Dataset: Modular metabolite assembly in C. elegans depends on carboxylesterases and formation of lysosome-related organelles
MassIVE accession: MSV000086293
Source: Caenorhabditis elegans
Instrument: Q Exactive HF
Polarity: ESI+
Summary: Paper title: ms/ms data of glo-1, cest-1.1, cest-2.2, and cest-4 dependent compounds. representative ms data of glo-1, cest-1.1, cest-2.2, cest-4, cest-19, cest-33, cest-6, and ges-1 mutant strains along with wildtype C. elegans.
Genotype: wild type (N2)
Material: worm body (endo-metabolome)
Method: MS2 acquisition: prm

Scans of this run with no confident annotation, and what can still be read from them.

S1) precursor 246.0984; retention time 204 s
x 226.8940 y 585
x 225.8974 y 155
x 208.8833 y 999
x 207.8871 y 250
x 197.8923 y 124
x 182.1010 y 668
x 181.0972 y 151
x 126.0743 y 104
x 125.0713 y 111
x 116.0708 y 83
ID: Fragments with one fitting formula: 125.0713 C6H9N2O+, 116.0708 C5H10NO2+.

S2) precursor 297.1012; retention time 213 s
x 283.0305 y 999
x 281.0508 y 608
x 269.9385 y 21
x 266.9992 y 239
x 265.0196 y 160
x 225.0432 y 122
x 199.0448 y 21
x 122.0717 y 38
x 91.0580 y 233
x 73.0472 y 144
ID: Likely siloxane background ion. (p = 0.95)

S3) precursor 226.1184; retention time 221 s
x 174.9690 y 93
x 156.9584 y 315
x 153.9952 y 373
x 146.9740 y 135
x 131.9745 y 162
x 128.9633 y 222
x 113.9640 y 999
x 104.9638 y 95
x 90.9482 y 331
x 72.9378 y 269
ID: No annotation.

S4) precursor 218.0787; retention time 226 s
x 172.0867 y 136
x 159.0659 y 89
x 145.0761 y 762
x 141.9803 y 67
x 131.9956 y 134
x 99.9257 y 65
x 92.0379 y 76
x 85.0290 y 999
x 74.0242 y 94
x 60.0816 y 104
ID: Fragments with one fitting formula: 159.0659 C7H11O4+, 145.0761 C9H9N2+, 85.0290 C4H5O2+, 74.0242 C2H4NO2+.

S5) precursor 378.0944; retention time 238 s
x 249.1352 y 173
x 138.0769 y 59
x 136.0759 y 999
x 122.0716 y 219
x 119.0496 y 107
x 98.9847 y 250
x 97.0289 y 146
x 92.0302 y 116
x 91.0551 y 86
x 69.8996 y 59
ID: Best ion formula, uncertain: C14H21NO9P+. (p = 0.61)

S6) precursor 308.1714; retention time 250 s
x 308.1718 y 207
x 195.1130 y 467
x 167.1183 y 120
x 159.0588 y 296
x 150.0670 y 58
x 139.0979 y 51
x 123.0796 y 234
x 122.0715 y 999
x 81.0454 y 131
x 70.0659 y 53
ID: Fragments with one fitting formula: 167.1183 C9H15N2O+, 139.0979 C6H11N4+, 122.0715 C6H8N3+, 81.0454 C4H5N2+, 70.0659 C4H8N+. Formula candidates: C14H22N5O3+ (score 0.35, explains 70%).

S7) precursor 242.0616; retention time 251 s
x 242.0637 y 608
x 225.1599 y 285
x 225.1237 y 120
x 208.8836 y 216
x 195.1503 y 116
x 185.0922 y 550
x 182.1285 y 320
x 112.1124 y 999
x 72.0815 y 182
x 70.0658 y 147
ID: Fragments with one fitting formula: 72.0815 C4H10N+, 70.0658 C4H8N+.

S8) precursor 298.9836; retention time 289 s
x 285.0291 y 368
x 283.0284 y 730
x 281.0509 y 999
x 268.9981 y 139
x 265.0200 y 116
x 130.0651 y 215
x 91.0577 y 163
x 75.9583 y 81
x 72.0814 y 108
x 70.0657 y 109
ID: Fragments with one fitting formula: 72.0814 C4H10N+, 70.0657 C4H8N+.

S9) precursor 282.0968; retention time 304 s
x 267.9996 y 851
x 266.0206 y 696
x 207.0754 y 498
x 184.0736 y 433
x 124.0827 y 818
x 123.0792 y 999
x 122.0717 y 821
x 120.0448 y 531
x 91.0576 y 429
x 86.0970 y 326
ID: Neutral losses: C6H10O5 to 120.0448. Fragments with one fitting formula: 122.0717 C6H8N3+, 86.0970 C5H12N+.

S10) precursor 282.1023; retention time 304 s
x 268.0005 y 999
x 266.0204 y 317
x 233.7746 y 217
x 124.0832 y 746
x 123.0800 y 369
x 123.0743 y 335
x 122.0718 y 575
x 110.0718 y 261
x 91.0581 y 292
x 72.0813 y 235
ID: Fragments with one fitting formula: 122.0718 C6H8N3+, 110.0718 C5H8N3+, 72.0813 C4H10N+.

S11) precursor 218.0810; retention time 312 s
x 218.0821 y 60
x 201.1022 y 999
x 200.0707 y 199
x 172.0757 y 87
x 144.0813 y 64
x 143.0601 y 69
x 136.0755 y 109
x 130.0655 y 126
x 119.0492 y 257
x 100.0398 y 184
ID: Neutral losses: H2O to 200.0707. Ion formula C12H12NO3+; adduct and structure open. Some main peaks are unassigned, so the spectrum may be mixed.

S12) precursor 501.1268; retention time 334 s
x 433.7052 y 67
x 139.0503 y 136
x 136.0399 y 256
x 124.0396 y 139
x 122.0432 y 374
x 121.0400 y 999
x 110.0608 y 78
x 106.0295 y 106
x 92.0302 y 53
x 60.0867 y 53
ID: Fragments with one fitting formula: 139.0503 C6H7N2O2+, 124.0396 C6H6NO2+, 110.0608 C6H8NO+.

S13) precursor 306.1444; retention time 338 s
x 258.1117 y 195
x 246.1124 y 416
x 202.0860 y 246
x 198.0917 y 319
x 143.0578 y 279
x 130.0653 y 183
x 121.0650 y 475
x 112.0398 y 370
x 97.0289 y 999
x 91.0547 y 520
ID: Best ion formula, uncertain: C15H20N3O4+. A better scan would help confirm this. (p = 0.69).
Structure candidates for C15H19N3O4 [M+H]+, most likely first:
- 11% O=C(NNC(=O)C1CCCCC1C(=O)O)Nc1ccccc1
- 89% none of these

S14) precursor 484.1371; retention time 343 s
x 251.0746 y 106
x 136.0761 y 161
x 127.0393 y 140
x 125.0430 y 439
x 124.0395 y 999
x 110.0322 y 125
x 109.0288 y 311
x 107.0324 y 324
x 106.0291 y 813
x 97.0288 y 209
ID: Fragments with one fitting formula: 136.0761 C8H10NO+, 127.0393 C6H7O3+, 124.0395 C6H6NO2+, 109.0288 C6H5O2+, 97.0288 C5H5O2+.

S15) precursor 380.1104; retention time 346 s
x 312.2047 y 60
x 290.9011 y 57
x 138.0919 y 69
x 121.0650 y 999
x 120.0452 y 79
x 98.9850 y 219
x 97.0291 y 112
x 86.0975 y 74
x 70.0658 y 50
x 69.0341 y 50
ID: Best ion formula, uncertain: C14H23NO9P+. (p = 0.89)

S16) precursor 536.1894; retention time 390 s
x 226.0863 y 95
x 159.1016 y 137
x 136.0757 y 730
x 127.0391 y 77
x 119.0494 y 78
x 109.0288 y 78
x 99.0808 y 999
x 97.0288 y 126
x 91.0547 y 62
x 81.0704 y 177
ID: Fragments with one fitting formula: 136.0757 C8H10NO+, 109.0288 C6H5O2+, 99.0808 C6H11O+, 97.0288 C5H5O2+, 81.0704 C6H9+. Formula candidates: C22H35NO12P+ (score 0.43, explains 100%); C27H31NNaO9+ (score 0.13, explains 100%).

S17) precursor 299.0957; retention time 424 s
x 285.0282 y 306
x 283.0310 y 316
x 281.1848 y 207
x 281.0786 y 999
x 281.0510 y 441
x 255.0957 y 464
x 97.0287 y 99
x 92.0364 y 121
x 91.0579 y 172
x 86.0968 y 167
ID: Fragments with one fitting formula: 97.0287 C5H5O2+, 86.0968 C5H12N+.

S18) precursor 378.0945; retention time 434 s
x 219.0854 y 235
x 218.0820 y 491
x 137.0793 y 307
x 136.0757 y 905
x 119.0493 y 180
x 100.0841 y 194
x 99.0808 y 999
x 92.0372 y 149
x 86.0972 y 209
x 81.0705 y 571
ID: Fragments with one fitting formula: 99.0808 C6H11O+, 86.0972 C5H12N+, 81.0705 C6H9+.

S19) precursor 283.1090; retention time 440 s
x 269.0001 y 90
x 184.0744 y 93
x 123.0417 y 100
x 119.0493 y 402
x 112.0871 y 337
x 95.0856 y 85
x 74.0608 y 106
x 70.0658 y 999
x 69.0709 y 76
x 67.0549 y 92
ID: Fragments with one fitting formula: 112.0871 C5H10N3+, 95.0856 C7H11+, 74.0608 C3H8NO+, 70.0658 C4H8N+, 67.0549 C5H7+.

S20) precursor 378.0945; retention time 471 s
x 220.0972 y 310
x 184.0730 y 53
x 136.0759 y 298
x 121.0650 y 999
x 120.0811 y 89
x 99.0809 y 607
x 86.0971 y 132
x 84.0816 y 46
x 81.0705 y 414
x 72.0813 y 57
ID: Fragments with one fitting formula: 136.0759 C8H10NO+, 121.0650 C8H9O+, 99.0809 C6H11O+, 86.0971 C5H12N+, 81.0705 C6H9+. Formula candidates: C19H17NNaO6+ (score 0.29, explains 81%); C16H21KNO7+ (score 0.10, explains 81%).

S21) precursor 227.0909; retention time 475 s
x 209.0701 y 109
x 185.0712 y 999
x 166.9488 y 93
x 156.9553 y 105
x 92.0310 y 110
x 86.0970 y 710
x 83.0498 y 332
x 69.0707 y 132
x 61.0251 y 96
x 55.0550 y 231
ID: Fragments with one fitting formula: 83.0498 C5H7O+, 69.0707 C5H9+, 55.0550 C4H7+.

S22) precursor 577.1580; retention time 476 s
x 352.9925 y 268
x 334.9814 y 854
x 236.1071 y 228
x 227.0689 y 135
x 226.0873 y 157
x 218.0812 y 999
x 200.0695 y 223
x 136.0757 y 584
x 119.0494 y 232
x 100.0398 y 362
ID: Fragments with one fitting formula: 136.0757 C8H10NO+, 100.0398 C4H6NO2+.

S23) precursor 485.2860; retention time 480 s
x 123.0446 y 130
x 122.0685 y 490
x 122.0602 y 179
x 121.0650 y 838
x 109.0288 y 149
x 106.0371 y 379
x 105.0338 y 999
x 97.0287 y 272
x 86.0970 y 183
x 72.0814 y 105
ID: Fragments with one fitting formula: 122.0602 C7H8NO+, 121.0650 C8H9O+, 109.0288 C6H5O2+, 97.0287 C5H5O2+, 86.0970 C5H12N+. Formula candidates: C24H41N2O8+ (score 0.39, explains 85%).

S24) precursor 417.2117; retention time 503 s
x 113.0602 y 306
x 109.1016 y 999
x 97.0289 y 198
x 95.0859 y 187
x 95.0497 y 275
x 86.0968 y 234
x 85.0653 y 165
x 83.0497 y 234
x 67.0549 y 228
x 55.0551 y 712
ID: Fragments with one fitting formula: 113.0602 C6H9O2+, 109.1016 C8H13+, 95.0497 C6H7O+, 86.0968 C5H12N+, 83.0497 C5H7O+.

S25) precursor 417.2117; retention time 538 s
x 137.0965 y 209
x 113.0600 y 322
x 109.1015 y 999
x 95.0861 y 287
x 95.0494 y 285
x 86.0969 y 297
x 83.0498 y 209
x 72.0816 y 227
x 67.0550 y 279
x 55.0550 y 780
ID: Fragments with one fitting formula: 113.0600 C6H9O2+, 109.1015 C8H13+, 95.0861 C7H11+, 95.0494 C6H7O+, 86.0969 C5H12N+.

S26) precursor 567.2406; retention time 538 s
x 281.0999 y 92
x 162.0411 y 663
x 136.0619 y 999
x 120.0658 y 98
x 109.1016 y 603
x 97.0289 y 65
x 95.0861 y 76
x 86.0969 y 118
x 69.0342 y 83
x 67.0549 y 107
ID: Fragments with one fitting formula: 162.0411 C6H4N5O+, 136.0619 C5H6N5+, 109.1016 C8H13+, 86.0969 C5H12N+, 67.0549 C5H7+. Formula candidates: C24H35N6O10+ (score 0.10, explains 95%).

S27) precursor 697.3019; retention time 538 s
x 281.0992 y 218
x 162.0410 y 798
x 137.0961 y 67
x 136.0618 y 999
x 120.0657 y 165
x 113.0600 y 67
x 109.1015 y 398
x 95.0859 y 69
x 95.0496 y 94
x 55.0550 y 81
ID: Fragments with one fitting formula: 136.0618 C5H6N5+, 120.0657 C4H10NO3+, 109.1015 C8H13+, 95.0496 C6H7O+, 55.0550 C4H7+.

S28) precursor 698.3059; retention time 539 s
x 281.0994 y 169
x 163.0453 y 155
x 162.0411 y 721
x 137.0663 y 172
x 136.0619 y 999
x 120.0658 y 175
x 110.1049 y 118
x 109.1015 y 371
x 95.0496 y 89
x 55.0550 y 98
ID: Fragments with one fitting formula: 136.0619 C5H6N5+, 120.0658 C4H10NO3+, 109.1015 C8H13+, 95.0496 C6H7O+.

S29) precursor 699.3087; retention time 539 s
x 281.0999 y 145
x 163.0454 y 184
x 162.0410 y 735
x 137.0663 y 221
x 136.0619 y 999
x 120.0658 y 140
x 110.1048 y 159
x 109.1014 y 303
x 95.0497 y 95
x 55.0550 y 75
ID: Fragments with one fitting formula: 136.0619 C5H6N5+, 120.0658 C4H10NO3+, 109.1014 C8H13+, 95.0497 C6H7O+, 55.0550 C4H7+.

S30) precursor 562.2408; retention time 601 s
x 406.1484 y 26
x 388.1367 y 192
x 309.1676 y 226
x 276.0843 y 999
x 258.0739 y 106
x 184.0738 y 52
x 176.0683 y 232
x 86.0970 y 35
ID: Formula candidates: C30H37NNaO8+ (score 0.58, explains 92%). The first would be C30H37NO8 as [M+Na]+. Assuming C30H37NNaO8+: main product ions: 276.0843 C12H15NNaO5+, 176.0683 C8H11NNaO2+.

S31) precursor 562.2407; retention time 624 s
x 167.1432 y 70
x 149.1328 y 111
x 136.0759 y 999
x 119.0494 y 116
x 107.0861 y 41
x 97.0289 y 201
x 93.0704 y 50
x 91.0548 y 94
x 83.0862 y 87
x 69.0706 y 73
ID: Formula candidates: C25H41NO11P+ (score 0.69, explains 97%); C30H37NNaO8+ (score 0.25, explains 97%). Assuming C25H41NO11P+: assigned ions: 149.1328 C11H17+, 136.0759 C8H10NO+, 119.0494 C8H7O+, 97.0289 C5H5O2+.

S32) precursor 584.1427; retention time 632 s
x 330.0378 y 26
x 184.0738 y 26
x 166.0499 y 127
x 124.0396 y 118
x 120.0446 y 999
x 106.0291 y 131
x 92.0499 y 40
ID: Main product ions: 166.0499 C8H8NO3+, 124.0396 C6H6NO2+, 120.0446 C7H6NO+, 106.0291 C6H4NO+. Tentatively Nc1ccccc1C(=O)OC1C(OP(=O)(O)O)C(O)C(COC(=O)c2cccnc2)OC1n1ccc2ccccc21 or a related isomer (C27H26N3O10P, [M+H]+). Class: Indoles and derivatives. (p = 0.52).
Structure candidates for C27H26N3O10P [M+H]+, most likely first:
- 41% Nc1ccccc1C(=O)OC1C(OP(=O)(O)O)C(O)C(COC(=O)c2cccnc2)OC1n1ccc2ccccc21
- 11% Nc1ccccc1C(=O)OCC1OC(n2ccc3ccccc32)C(OC(=O)c2cccnc2)C(OP(=O)(O)O)C1O
- 48% none of these

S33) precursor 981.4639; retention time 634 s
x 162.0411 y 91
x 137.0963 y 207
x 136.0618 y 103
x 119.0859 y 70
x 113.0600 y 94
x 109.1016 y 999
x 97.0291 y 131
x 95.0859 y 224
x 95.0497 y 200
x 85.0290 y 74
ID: Fragments with one fitting formula: 137.0963 C9H13O+, 109.1016 C8H13+, 97.0291 C5H5O2+, 95.0859 C7H11+, 95.0497 C6H7O+.

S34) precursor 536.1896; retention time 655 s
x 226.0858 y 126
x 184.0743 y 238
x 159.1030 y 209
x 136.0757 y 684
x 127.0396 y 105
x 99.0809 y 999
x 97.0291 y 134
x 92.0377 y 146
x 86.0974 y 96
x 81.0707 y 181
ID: Fragments with one fitting formula: 127.0396 C6H7O3+, 99.0809 C6H11O+, 97.0291 C5H5O2+, 81.0707 C6H9+.
